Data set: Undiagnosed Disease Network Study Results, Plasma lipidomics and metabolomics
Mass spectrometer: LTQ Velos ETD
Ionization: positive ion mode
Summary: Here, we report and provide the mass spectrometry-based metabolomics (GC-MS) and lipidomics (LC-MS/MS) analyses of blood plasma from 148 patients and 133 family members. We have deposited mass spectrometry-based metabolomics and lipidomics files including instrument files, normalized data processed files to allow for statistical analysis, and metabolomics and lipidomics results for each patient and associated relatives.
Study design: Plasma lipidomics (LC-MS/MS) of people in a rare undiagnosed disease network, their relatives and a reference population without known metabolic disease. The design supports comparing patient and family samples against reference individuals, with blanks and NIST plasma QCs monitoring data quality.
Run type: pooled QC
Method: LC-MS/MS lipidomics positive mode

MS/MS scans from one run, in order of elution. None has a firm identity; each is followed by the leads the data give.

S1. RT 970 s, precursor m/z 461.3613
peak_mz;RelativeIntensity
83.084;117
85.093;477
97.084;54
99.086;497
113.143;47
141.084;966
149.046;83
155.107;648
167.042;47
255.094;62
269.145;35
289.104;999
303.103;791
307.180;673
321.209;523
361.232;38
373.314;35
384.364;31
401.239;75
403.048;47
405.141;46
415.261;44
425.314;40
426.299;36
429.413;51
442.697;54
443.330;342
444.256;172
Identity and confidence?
Best ion formula, uncertain: C29H49O4+. Some main peaks are unassigned, so the spectrum may be mixed.

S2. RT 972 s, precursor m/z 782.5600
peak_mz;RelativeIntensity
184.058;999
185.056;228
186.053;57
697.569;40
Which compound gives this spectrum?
Best ion formula, uncertain: C44H79NO8P+. The selected precursor is its M+2 isotope peak.

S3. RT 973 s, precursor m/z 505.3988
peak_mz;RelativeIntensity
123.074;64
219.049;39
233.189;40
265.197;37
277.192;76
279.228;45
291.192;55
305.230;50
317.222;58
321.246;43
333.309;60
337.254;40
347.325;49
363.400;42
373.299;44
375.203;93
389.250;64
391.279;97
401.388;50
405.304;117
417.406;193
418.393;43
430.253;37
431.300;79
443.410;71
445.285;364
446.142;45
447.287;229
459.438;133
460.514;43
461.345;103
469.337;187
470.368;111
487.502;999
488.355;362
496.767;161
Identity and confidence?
Best ion formula, uncertain: C30H53N2O4+. This scan alone may not settle the call.

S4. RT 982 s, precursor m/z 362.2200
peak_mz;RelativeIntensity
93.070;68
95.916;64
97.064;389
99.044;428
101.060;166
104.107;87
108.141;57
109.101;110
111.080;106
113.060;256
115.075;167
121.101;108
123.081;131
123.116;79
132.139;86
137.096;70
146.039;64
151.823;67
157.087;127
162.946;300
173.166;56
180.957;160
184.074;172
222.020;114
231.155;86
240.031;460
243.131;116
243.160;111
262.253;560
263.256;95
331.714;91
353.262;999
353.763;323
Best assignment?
Low-mass fragments fit 137.096 C9H13O+, 132.139 C7H18NO+, 123.116 C9H15+, 123.081 C8H11O+, 121.101 C9H13+, 115.075 C6H11O2+, 113.060 C6H9O2+, 111.080 C7H11O+, 109.101 C8H13+, 104.107 C5H14NO+, 101.060 C5H9O2+, 99.044 C5H7O2+, 97.064 C6H9O+, 93.070 C7H9+. No confident formula. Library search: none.

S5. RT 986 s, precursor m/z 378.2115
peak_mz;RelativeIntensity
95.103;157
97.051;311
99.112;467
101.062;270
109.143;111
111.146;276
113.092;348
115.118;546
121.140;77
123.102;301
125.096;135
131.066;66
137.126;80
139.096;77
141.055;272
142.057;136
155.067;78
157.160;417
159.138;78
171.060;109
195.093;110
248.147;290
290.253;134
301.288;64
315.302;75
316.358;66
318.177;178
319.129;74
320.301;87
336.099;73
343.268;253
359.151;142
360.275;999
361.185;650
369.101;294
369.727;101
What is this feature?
Neutral losses: NH3 to 361.185. Low-mass fragments fit 159.138 C9H19O2+, 141.055 C7H9O3+, 125.096 C8H13O+. No confident formula. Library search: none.

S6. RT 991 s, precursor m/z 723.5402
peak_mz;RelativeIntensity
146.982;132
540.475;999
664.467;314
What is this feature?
Tentatively the lipid SM 34:2;O2 (C39H77N2O6P, [M+Na]+). Confidence 0.54.
Annotated peaks: 146.982: C2H5NaO4P+; 664.467: C36H68NNaO6P+ (C3H9N lost)

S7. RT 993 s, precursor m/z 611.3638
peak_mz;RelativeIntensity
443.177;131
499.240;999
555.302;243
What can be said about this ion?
Best ion formula, uncertain: C40H52O3P+. Class: Benzene and substituted derivatives. Confidence 0.66.
Annotated peaks: 443.177: C28H28O3P+; 499.240: C32H36O3P+; 555.302: C36H44O3P+ (C4H8 lost)
Candidates for C40H51O3P [M+H]+, with the chance of each: CC(C)(C)c1ccc(OP(Oc2ccc(-c3ccccc3)cc2)Oc2ccc(C(C)(C)C)cc2C(C)(C)C)c(C(C)(C)C)c1 (in silico) 10%; other 90%

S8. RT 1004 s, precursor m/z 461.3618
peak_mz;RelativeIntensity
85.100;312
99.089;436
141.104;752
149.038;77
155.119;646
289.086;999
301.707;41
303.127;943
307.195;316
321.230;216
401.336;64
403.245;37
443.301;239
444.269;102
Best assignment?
Best ion formula, uncertain: C29H49O4+. This scan alone may not settle the call. Some main peaks are unassigned, so the spectrum may be mixed.
